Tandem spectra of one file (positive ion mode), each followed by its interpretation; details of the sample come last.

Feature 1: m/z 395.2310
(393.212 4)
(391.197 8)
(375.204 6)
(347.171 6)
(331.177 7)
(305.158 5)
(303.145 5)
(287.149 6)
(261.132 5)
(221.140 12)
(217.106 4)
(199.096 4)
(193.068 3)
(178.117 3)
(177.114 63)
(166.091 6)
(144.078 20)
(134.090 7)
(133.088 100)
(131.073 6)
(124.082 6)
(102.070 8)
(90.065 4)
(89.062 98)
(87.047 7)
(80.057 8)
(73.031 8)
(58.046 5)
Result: Best ion formula, uncertain: C18H35O9+. A better scan would help confirm this. Confidence 0.69. Elutes at 219 s.
Annotated peaks: 199.096 C10H15O4+; 331.177 C16H27O7+; 347.171 C16H27O8+

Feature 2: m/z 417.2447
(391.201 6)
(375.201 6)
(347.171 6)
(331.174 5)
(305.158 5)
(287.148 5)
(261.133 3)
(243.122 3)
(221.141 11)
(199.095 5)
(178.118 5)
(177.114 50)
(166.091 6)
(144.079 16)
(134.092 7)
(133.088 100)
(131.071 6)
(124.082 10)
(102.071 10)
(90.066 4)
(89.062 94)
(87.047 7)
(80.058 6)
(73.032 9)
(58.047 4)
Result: Likely magnesium adduct ion: MgC13H37N4O9+. Confidence 0.59. Elutes at 222 s.

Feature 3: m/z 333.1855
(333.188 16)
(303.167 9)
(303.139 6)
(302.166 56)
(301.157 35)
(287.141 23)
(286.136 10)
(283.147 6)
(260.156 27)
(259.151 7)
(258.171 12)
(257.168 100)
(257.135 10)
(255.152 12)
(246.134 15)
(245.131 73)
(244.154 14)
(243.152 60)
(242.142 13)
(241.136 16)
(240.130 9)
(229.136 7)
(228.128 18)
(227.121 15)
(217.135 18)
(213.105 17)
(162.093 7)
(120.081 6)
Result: Likely calcium adduct ion: CaC17H29N2O2+. Confidence 0.59. Elutes at 252 s.

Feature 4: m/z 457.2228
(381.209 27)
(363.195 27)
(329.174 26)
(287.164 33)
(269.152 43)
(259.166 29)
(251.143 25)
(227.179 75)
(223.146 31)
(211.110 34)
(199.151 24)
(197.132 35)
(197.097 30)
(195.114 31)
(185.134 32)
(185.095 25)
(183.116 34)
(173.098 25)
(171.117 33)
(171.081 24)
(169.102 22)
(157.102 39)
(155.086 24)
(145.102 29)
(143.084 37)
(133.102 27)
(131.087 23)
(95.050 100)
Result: Best ion formula, uncertain: C26H33O7+. Confidence 0.54. Elutes at 261 s.
Annotated peaks: 95.050 C6H7O+; 131.087 C10H11+; 145.102 C11H13+; 155.086 C12H11+; 157.102 C12H13+; 169.102 C13H13+; 171.081 C12H11O+; 171.117 C13H15+; 173.098 C12H13O+; 185.134 C14H17+; 197.097 C14H13O+; 197.132 C15H17+; 199.151 C15H19+; 227.179 C17H23+; 251.143 C18H19O+; 287.164 C18H23O3+; 329.174 C20H25O4+; 363.195 C24H27O3+; 381.209 C24H29O4+

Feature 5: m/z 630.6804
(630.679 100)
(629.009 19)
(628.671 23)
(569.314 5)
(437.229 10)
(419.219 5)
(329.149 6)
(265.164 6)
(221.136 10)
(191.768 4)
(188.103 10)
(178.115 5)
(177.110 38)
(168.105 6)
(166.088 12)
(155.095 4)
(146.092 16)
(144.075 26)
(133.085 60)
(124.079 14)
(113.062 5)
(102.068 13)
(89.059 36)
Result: Low-mass fragments fit 146.092 C5H12N3O2+, 89.059 C4H9O2+. Possible markers: 89.059 (polyethylene glycol unit). Formula: undetermined. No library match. Elutes at 268 s.

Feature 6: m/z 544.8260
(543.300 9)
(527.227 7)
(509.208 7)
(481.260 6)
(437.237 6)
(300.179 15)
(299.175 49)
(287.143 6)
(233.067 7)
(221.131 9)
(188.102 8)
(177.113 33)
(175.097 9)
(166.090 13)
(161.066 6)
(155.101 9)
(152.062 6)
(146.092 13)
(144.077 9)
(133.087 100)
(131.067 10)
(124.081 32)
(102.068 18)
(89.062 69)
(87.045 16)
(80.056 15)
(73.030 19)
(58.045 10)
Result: Low-mass fragments fit 146.092 C5H12N3O2+, 87.045 C4H7O2+, 73.030 C3H5O2+. Formula: undetermined. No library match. Elutes at 276 s.

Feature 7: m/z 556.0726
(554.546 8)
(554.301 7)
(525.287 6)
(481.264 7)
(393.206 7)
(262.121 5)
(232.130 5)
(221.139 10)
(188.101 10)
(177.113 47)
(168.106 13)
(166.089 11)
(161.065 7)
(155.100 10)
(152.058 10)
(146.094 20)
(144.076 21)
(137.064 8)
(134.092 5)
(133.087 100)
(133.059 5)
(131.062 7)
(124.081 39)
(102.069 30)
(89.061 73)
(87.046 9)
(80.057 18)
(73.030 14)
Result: Low-mass fragments fit 89.061 C4H9O2+, 87.046 C4H7O2+. Possible markers: 89.061 (polyethylene glycol unit). Formula: undetermined. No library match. Elutes at 276 s.

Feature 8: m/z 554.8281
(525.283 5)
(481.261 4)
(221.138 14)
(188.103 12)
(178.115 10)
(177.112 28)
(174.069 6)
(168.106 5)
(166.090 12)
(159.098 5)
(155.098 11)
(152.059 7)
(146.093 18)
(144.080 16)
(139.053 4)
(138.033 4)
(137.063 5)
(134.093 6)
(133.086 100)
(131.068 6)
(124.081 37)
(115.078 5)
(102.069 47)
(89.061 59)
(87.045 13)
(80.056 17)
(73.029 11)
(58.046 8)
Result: Low-mass fragments fit 89.061 C4H9O2+, 87.045 C4H7O2+, 73.029 C3H5O2+. Possible markers: 89.061 (polyethylene glycol unit). Formula: undetermined. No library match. Elutes at 277 s.

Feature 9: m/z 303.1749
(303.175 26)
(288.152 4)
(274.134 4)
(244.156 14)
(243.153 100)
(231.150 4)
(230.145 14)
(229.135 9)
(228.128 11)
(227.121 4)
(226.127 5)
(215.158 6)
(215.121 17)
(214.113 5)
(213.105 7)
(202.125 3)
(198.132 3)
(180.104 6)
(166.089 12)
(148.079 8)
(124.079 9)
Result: Candidate ion formulas, none certain: C14H27N2O3S+ 0.22. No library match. Elutes at 285 s.

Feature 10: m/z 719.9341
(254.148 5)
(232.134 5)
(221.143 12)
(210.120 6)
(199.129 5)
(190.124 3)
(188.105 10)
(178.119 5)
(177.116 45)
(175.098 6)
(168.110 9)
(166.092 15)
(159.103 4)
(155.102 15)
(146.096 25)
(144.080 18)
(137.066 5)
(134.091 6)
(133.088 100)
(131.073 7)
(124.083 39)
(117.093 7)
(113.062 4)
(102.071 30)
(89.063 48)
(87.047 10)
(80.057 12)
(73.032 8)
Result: Formula: undetermined. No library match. Elutes at 288 s.

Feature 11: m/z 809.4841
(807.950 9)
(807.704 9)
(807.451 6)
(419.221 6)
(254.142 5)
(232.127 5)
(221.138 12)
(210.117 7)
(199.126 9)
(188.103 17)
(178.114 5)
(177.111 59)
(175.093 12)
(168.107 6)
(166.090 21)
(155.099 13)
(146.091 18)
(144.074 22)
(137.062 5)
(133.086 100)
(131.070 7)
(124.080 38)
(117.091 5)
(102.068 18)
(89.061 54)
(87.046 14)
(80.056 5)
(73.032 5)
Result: Low-mass fragments fit 89.061 C4H9O2+, 87.046 C4H7O2+. Possible markers: 89.061 (polyethylene glycol unit). Formula: undetermined. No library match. Elutes at 295 s.

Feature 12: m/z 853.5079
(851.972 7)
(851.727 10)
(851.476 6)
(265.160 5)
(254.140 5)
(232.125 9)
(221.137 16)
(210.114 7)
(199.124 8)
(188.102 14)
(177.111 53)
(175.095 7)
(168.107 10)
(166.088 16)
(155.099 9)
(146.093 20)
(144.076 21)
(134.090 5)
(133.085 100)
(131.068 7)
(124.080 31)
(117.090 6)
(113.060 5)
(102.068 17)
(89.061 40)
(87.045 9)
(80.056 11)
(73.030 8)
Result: Low-mass fragments fit 89.061 C4H9O2+, 87.045 C4H7O2+, 73.030 C3H5O2+. Possible markers: 89.061 (polyethylene glycol unit). Formula: undetermined. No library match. Elutes at 295 s.

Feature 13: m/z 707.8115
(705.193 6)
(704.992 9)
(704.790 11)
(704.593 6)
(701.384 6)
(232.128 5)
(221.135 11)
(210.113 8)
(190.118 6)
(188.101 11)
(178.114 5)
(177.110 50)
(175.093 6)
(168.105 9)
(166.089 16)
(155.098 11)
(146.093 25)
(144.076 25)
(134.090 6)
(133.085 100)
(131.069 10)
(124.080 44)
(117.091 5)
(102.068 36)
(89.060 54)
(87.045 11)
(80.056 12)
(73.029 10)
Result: Low-mass fragments fit 89.060 C4H9O2+, 87.045 C4H7O2+, 73.029 C3H5O2+. Possible markers: 89.060 (polyethylene glycol unit). Formula: undetermined. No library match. Elutes at 297 s.

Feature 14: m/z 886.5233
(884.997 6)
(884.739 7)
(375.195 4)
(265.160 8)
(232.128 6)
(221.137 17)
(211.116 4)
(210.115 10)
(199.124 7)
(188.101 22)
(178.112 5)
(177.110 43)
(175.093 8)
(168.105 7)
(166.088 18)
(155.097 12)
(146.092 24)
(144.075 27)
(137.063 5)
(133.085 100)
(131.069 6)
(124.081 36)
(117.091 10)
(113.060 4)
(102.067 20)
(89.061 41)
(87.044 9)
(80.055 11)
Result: Low-mass fragments fit 146.092 C5H12N3O2+, 89.061 C4H9O2+, 87.044 C4H7O2+. Possible markers: 89.061 (polyethylene glycol unit). Formula: undetermined. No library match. Elutes at 297 s.

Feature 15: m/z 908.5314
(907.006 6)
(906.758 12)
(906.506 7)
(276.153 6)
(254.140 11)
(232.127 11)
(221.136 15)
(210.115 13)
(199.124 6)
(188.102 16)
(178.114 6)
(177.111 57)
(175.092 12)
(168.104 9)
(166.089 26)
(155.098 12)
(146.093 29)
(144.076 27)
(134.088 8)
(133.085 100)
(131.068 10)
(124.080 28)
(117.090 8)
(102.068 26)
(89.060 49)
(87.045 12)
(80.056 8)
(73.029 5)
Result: Low-mass fragments fit 168.104 C9H14NO2+, 89.060 C4H9O2+, 87.045 C4H7O2+, 73.029 C3H5O2+. Possible markers: 89.060 (polyethylene glycol unit). Formula: undetermined. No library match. Elutes at 298 s.

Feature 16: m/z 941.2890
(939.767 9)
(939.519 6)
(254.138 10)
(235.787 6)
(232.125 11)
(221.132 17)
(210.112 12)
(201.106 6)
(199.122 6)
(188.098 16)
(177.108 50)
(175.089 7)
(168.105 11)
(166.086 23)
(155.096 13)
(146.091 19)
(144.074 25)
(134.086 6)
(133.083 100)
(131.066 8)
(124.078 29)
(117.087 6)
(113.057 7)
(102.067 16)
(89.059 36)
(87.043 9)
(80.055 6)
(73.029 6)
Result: Low-mass fragments fit 89.059 C4H9O2+, 87.043 C4H7O2+, 73.029 C3H5O2+. Possible markers: 89.059 (polyethylene glycol unit). Formula: undetermined. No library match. Elutes at 299 s.

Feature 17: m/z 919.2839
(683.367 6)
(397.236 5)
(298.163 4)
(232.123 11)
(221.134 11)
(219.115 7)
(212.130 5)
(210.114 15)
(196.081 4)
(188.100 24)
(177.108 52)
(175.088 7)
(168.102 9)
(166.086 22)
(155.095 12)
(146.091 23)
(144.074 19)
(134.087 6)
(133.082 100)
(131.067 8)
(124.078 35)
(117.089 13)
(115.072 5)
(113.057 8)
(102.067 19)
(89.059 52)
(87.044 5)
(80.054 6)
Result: Low-mass fragments fit 89.059 C4H9O2+, 87.044 C4H7O2+. Possible markers: 89.059 (polyethylene glycol unit). Formula: undetermined. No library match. Elutes at 299 s.

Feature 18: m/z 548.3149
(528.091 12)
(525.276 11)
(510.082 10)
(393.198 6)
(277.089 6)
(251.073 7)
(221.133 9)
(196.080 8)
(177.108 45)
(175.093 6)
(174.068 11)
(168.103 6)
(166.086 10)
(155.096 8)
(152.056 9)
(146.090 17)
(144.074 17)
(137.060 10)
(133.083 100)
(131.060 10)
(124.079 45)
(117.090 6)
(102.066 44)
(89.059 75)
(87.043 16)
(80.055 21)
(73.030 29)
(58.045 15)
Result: Low-mass fragments fit 89.059 C4H9O2+, 87.043 C4H7O2+, 73.030 C3H5O2+. Possible markers: 89.059 (polyethylene glycol unit). Formula: undetermined. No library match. Elutes at 299 s.

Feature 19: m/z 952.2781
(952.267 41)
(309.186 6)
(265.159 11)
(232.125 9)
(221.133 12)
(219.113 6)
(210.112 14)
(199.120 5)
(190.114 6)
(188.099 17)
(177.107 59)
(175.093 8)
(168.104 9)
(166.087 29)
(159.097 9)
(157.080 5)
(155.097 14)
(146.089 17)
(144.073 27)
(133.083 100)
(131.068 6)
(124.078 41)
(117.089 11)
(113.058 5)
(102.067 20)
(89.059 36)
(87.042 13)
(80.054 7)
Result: Low-mass fragments fit 168.104 C9H14NO2+, 89.059 C4H9O2+. Possible markers: 89.059 (polyethylene glycol unit). Formula: undetermined. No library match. Elutes at 300 s.

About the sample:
Organism: Homo sapiens
MS platform: impact
Material: feces
Treatment: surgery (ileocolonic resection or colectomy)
Clinical group: Crohn's disease
Title: SEED Grants - IBD Fecal
Keywords: GNPS, IBD, Fecal, Metabolomics
MassIVE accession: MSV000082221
